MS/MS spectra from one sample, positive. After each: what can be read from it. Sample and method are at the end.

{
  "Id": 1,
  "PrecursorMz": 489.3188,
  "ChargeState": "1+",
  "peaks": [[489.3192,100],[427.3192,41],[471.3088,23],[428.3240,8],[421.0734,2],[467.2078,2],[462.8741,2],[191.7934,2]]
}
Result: C27H46NaO6+; most likely C27H46O6 as [M+Na]+. No structure assigned. Likely class: Steroids and steroid derivatives. Confidence 0.94. Elutes at 4.7 min.
Candidates for C27H46O6 [M+Na]+, with the chance of each: CC(CCC(O)C(C)C(=O)O)C1CCC2C3C(O)CC4CC(O)CCC4(C)C3CC(O)C12C, p=0.07; CC(CCCC(C)(O)C(=O)O)C1CCC2C3C(O)CC4CC(O)CCC4(C)C3CC(O)C12C, p=0.05; none of these, p=0.88
Peak formulas, by exact mass: 489.3192 = precursor; 471.3088 = C27H44NaO5+; 427.3192 = C26H44NaO3+

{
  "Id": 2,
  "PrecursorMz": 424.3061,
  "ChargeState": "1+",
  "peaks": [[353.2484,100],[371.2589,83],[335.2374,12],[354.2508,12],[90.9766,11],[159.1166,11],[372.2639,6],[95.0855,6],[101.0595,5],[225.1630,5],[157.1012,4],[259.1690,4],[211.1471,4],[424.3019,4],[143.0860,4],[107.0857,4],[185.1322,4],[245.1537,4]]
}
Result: [M+NH4]+ of C24H38O5; best candidate, uncertain: 7-Ketodeoxycholic acid, CC(CCC(=O)O)C1CCC2C3C(=O)CC4CC(O)CCC4(C)C3CC(O)C12C. Likely class: Steroids and steroid derivatives. Confidence 0.54. Elutes at 4.8 min.
Candidates for C24H38O5 [M+NH4]+, with the chance of each: 7-Ketodeoxycholic acid, CC(CCC(=O)O)C1CCC2C3C(=O)CC4CC(O)CCC4(C)C3CC(O)C12C, p=0.54; CC(CCC(=O)O)C1CCC2C3C(O)CC4CC(O)CCC4(C)C3C(=O)CC12C, p=0.04; none of these, p=0.42
Peak formulas, by exact mass: 424.3019 = precursor; 371.2589 = C24H35O3+; 353.2484 = C24H33O2+; 335.2374 = C24H31O+; 159.1166 = C12H15+; 157.1012 = C12H13+; 101.0595 = C5H9O2+; 95.0855 = C7H11+

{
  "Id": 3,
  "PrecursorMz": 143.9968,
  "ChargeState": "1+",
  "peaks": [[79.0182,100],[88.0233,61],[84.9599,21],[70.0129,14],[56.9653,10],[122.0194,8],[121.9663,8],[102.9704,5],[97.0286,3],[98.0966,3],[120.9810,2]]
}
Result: Reads as inorganic or metal-containing ion. This scan alone may not settle the call. Confidence 0.78. Elutes at 4.8 min.

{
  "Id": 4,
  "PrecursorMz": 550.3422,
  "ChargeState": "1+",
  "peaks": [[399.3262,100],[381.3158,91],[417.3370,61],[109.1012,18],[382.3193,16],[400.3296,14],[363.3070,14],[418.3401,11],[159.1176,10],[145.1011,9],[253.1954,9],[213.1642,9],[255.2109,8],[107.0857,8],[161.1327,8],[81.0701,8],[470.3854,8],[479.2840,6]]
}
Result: Composition C27H52NO8S+; not identified further. Elutes at 4.8 min.

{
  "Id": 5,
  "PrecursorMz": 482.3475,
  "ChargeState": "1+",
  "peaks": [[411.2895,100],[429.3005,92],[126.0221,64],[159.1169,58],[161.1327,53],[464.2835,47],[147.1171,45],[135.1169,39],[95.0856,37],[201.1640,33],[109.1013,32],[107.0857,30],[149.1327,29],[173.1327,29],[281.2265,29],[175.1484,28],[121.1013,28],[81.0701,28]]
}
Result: C27H48NO6+; most likely C27H44O6 as [M+NH4]+. No structure assigned. Likely class: Steroids and steroid derivatives. Confidence 0.73. Elutes at 4.8 min.
Peak formulas, by exact mass: 429.3005 = C27H41O4+; 411.2895 = C27H39O3+; 201.1640 = C15H21+; 175.1484 = C13H19+; 173.1327 = C13H17+; 161.1327 = C12H17+; 159.1169 = C12H15+; 149.1327 = C11H17+; 147.1171 = C11H15+; 135.1169 = C10H15+; 121.1013 = C9H13+; 109.1013 = C8H13+; 107.0857 = C8H11+; 95.0856 = C7H11+; 81.0701 = C6H9+

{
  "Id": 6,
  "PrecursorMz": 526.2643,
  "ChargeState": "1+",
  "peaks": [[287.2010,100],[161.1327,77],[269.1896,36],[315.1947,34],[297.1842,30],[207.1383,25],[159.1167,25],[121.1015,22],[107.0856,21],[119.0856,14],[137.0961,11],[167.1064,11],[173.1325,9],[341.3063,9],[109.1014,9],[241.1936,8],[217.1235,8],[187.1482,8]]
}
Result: C26H40NO10+; most likely C26H36O10 as [M+NH4]+. No structure assigned. Confidence 0.89. Elutes at 4.9 min.
Peak formulas, by exact mass: 315.1947 = C20H27O3+; 297.1842 = C20H25O2+; 287.2010 = C19H27O2+; 269.1896 = C19H25O+; 217.1235 = C14H17O2+; 207.1383 = C13H19O2+; 187.1482 = C14H19+; 173.1325 = C13H17+; 167.1064 = C10H15O2+; 161.1327 = C12H17+; 159.1167 = C12H15+; 137.0961 = C9H13O+; 121.1015 = C9H13+; 119.0856 = C9H11+; 109.1014 = C8H13+; 107.0856 = C8H11+

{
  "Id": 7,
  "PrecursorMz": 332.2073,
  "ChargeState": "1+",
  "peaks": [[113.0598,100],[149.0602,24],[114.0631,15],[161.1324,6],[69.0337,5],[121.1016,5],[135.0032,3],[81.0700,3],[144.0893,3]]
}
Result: Ion formula probably C16H30NO6+. Confidence 0.70. Elutes at 4.9 min.
Candidates for C16H26O6 [M+NH4]+, with the chance of each: C=C(C)C(=O)OCCOCCCCOCCOC(=O)C(=C)C, p=0.38; none of these, p=0.62
Peak formulas, by exact mass: 161.1324 = C12H17+; 149.0602 = C9H9O2+; 121.1016 = C9H13+; 113.0598 = C6H9O2+; 69.0337 = C4H5O+

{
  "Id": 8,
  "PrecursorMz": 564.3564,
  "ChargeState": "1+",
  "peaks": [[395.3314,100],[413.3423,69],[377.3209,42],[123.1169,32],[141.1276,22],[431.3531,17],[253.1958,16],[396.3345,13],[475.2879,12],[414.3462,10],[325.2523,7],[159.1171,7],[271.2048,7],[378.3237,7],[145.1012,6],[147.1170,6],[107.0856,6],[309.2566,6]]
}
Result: C28H54NO8S+; most likely C28H50O8S as [M+NH4]+. No structure assigned. Elutes at 4.9 min.

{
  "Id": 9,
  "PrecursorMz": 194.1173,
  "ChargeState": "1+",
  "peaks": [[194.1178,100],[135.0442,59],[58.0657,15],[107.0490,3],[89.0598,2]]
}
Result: [M]+ of C11H16NO2; best candidate, uncertain: (4-carboxyphenyl)methyl-trimethylazanium, C[N+](C)(C)Cc1ccc(C(=O)O)cc1. Confidence 0.58. Elutes at 4.9 min.
Candidates for C11H16NO2 [M]+, with the chance of each: (4-carboxyphenyl)methyl-trimethylazanium, C[N+](C)(C)Cc1ccc(C(=O)O)cc1, p=0.58; (3-carboxyphenyl)methyl-trimethylazanium, C[N+](C)(C)Cc1cccc(C(=O)O)c1, p=0.06; none of these, p=0.36
Peak formulas, by exact mass: 194.1178 = precursor; 135.0442 = C8H7O2+; 107.0490 = C7H7O+; 58.0657 = C3H8N+

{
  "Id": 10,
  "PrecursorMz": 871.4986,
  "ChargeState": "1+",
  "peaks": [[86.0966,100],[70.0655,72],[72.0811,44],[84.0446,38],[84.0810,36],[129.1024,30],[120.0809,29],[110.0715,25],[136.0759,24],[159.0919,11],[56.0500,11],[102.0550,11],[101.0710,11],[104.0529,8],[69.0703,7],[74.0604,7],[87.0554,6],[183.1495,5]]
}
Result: Fragments with one fitting formula: 159.0919 C10H11N2+, 136.0759 C8H10NO+, 129.1024 C6H13N2O+, 120.0809 C8H10N+, 110.0715 C5H8N3+, 102.0550 C4H8NO2+, 101.0710 C4H9N2O+, 87.0554 C3H7N2O+, 86.0966 C5H12N+, 84.0810 C5H10N+, 84.0446 C4H6NO+, 74.0604 C3H8NO+, 72.0811 C4H10N+, 70.0655 C4H8N+, 69.0703 C5H9+, 56.0500 C3H6N+. Often a marker: 136.0759 (tyrosine immonium), 120.0809 (phenylalanine immonium), 110.0715 (histidine immonium); isomers are possible. No formula scored well. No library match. Elutes at 4.9 min.

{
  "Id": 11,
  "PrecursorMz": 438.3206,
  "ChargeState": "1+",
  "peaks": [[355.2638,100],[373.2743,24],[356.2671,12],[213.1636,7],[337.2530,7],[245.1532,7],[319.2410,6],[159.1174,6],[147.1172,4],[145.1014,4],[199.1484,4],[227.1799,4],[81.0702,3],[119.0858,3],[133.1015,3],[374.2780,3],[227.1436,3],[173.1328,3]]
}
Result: Ion formula probably C25H44NO5+. Confidence 0.59. Elutes at 4.9 min.
Peak formulas, by exact mass: 373.2743 = C24H37O3+; 355.2638 = C24H35O2+; 337.2530 = C24H33O+; 213.1636 = C16H21+; 199.1484 = C15H19+; 159.1174 = C12H15+; 147.1172 = C11H15+; 145.1014 = C11H13+

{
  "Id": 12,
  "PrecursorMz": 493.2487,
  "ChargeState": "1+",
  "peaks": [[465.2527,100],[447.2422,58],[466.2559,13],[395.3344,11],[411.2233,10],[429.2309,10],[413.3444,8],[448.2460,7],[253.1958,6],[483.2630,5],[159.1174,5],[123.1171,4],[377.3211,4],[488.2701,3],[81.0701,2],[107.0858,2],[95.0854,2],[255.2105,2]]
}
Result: Losses from the precursor: CH2O2 to 447.2422. Ranked ion formulas (unconfirmed): C32H33N2O3+, score 0.84. The first would be C32H32N2O3 as [M+H]+. Under C32H33N2O3+: assigned ions: 465.2527 C31H33N2O2+, 447.2422 C31H31N2O+, 253.1958 C19H25+, 159.1174 C12H15+, 123.1171 C9H15+. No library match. Elutes at 4.9 min.

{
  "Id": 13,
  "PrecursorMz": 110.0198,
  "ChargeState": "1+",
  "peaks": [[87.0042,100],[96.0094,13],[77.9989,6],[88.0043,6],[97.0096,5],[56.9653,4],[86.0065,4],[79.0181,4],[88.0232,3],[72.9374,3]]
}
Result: Reads as magnesium adduct ion (MgC2H4N3O+). This scan alone may not settle the call. Confidence 0.90. Elutes at 5.0 min.

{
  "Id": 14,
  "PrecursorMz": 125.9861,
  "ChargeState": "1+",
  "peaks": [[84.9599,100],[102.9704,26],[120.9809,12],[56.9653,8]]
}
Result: Reads as calcium adduct ion (CaC3H4NO2+). Confidence 0.65. Elutes at 5.0 min.

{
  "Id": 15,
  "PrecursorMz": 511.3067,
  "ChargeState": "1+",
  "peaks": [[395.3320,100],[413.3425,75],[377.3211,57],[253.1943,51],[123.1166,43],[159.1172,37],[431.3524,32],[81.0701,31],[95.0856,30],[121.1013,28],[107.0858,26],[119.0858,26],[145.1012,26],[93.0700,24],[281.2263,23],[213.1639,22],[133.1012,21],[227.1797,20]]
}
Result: C28H47O6S+; most likely C28H50O8S as [M+H-2H2O]+. No structure assigned. Likely class: Steroids and steroid derivatives. Confidence 0.78. Elutes at 5.0 min.
Candidates for C28H50O8S [M+H-2H2O]+, with the chance of each: CC(CCC(C)C(C)(O)COS(=O)(=O)O)C1CCC2C3C(O)CC4CC(O)CCC4(C)C3CC(O)C12C (in silico), p=0.11; none of these, p=0.89
Peak formulas, by exact mass: 431.3524 = C28H47O3+; 413.3425 = C28H45O2+; 281.2263 = C21H29+; 227.1797 = C17H23+; 213.1639 = C16H21+; 159.1172 = C12H15+; 145.1012 = C11H13+; 133.1012 = C10H13+; 123.1166 = C9H15+; 121.1013 = C9H13+; 119.0858 = C9H11+; 107.0858 = C8H11+; 95.0856 = C7H11+; 93.0700 = C7H9+; 81.0701 = C6H9+

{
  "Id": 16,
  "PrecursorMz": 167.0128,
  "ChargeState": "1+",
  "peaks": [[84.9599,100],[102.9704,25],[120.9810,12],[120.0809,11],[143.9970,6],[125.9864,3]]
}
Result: Reads as calcium adduct ion (CaC5H7N2O2+). Confidence 0.86. Elutes at 5.0 min.

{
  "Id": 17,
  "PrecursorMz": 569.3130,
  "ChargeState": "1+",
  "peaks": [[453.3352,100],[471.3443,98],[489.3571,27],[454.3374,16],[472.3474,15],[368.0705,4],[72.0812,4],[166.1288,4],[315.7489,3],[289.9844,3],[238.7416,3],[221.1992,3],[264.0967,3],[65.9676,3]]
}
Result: C28H50NaO8S+; most likely C28H50O8S as [M+Na]+. No structure assigned. Elutes at 5.0 min.

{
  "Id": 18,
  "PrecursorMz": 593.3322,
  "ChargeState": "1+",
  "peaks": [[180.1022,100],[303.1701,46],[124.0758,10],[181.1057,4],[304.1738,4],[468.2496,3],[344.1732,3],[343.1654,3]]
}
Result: Likely Urobilinogen, CCC1=C(C)C(Cc2[nH]c(Cc3[nH]c(CC4NC(=O)C(C)=C4CC)c(C)c3CCC(=O)O)c(CCC(=O)O)c2C)NC1=O (C33H44N4O6, [M+H]+). Likely class: Tetrapyrroles and derivatives. Confidence 0.70. Elutes at 5.0 min.
Candidates for C33H44N4O6 [M+H]+, with the chance of each: Urobilinogen, CCC1=C(C)C(Cc2[nH]c(Cc3[nH]c(CC4NC(=O)C(C)=C4CC)c(C)c3CCC(=O)O)c(CCC(=O)O)c2C)NC1=O, p=0.70; CCC1=C(C)C(Cc2[nH]c(Cc3[nH]c(CC4NC(=O)C(CC)=C4C)c(C)c3CCC(=O)O)c(CCC(=O)O)c2C)NC1=O, p=0.06; none of these, p=0.24
Peak formulas, by exact mass: 303.1701 = C17H23N2O3+; 180.1022 = C10H14NO2+; 124.0758 = C7H10NO+

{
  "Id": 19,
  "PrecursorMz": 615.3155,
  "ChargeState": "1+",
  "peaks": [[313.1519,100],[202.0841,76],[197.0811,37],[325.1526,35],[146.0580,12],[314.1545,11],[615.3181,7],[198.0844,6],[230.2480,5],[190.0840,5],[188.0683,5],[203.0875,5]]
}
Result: Likely Urobilinogen, CCC1=C(C)C(Cc2[nH]c(Cc3[nH]c(CC4NC(=O)C(C)=C4CC)c(C)c3CCC(=O)O)c(CCC(=O)O)c2C)NC1=O (C33H44N4O6, [M+Na]+). Likely class: Tetrapyrroles and derivatives. Confidence 0.72. Elutes at 5.1 min.
Candidates for C33H44N4O6 [M+Na]+, with the chance of each: Urobilinogen, CCC1=C(C)C(Cc2[nH]c(Cc3[nH]c(CC4NC(=O)C(C)=C4CC)c(C)c3CCC(=O)O)c(CCC(=O)O)c2C)NC1=O, p=0.72; CCC1=C(C)C(Cc2[nH]c(Cc3[nH]c(CC4NC(=O)C(CC)=C4C)c(C)c3CCC(=O)O)c(CCC(=O)O)c2C)NC1=O, p=0.08; none of these, p=0.20
Peak formulas, by exact mass: 615.3181 = precursor; 325.1526 = C17H22N2NaO3+; 230.2480 = C14H32NO+; 202.0841 = C10H13NNaO2+; 197.0811 = C10H13O4+; 190.0840 = C9H13NNaO2+; 188.0683 = C9H11NNaO2+; 146.0580 = C7H9NNaO+

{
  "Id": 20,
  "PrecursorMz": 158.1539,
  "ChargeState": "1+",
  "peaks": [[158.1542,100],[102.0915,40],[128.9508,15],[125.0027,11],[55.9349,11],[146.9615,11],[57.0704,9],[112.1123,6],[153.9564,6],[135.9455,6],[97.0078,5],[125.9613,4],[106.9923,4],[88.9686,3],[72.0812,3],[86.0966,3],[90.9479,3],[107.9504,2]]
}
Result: C9H20NO+; most likely C9H19NO as [M+H]+. No structure assigned. Elutes at 5.1 min.

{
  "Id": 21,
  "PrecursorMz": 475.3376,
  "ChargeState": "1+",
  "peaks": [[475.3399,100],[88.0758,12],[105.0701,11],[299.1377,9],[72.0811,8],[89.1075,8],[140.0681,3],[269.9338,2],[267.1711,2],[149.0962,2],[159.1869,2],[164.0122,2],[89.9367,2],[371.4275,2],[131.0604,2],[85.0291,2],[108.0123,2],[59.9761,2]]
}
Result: Fragments with one fitting formula: 149.0962 C10H13O+, 131.0604 C8H7N2+, 105.0701 C8H9+, 89.1075 C4H13N2+, 88.0758 C4H10NO+, 85.0291 C4H5O2+, 72.0811 C4H10N+. No formula scored well. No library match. Elutes at 5.1 min.

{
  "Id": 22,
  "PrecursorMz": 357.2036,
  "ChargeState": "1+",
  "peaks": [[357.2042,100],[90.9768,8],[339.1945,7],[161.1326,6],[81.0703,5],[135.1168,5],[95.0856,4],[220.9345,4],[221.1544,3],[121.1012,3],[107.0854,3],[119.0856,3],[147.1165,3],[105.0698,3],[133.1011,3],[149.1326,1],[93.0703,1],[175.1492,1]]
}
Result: C20H30NaO4+; most likely C20H30O4 as [M+Na]+. No structure assigned. This scan alone may not settle the call. Confidence 0.72. Elutes at 5.1 min.
Peak formulas, by exact mass: 357.2042 = precursor; 339.1945 = C20H28NaO3+; 221.1544 = C14H21O2+; 175.1492 = C13H19+; 161.1326 = C12H17+; 149.1326 = C11H17+; 147.1165 = C11H15+; 135.1168 = C10H15+; 133.1011 = C10H13+; 121.1012 = C9H13+; 119.0856 = C9H11+; 107.0854 = C8H11+; 105.0698 = C8H9+; 95.0856 = C7H11+; 93.0703 = C7H9+; 81.0703 = C6H9+

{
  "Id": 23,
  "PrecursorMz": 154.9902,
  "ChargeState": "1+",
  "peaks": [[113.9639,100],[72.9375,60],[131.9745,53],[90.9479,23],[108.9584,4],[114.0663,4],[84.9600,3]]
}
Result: Reads as inorganic or metal-containing ion. Confidence 0.80. Elutes at 5.2 min.

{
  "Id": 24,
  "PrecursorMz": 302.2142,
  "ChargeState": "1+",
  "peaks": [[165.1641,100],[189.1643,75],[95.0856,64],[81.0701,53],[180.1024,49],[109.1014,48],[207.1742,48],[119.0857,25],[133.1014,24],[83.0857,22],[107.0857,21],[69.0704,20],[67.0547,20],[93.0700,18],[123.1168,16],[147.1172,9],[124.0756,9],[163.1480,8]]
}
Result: Ion formula probably C16H32NO2S+. This scan alone may not settle the call. Confidence 0.79. Elutes at 5.2 min.
Peak formulas, by exact mass: 207.1742 = C14H23O+; 189.1643 = C14H21+; 165.1641 = C12H21+; 163.1480 = C12H19+; 147.1172 = C11H15+; 133.1014 = C10H13+; 124.0756 = C7H10NO+; 123.1168 = C9H15+; 119.0857 = C9H11+; 109.1014 = C8H13+; 107.0857 = C8H11+; 95.0856 = C7H11+; 93.0700 = C7H9+; 83.0857 = C6H11+; 81.0701 = C6H9+; 69.0704 = C5H9+; 67.0547 = C5H7+

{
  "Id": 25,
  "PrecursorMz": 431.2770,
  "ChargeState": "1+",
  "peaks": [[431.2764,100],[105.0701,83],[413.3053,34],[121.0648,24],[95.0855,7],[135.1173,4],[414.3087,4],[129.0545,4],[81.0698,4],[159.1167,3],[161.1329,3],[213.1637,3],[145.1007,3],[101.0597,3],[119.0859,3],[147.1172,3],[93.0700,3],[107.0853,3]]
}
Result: Ion formula probably C24H40NaO5+. This ion alone may not settle the call. Confidence 0.77. Elutes at 5.2 min.
Peak formulas, by exact mass: 431.2764 = precursor; 161.1329 = C12H17+; 159.1167 = C12H15+; 135.1173 = C10H15+; 129.0545 = C6H9O3+; 121.0648 = C8H9O+; 105.0701 = C8H9+; 95.0855 = C7H11+; 81.0698 = C6H9+
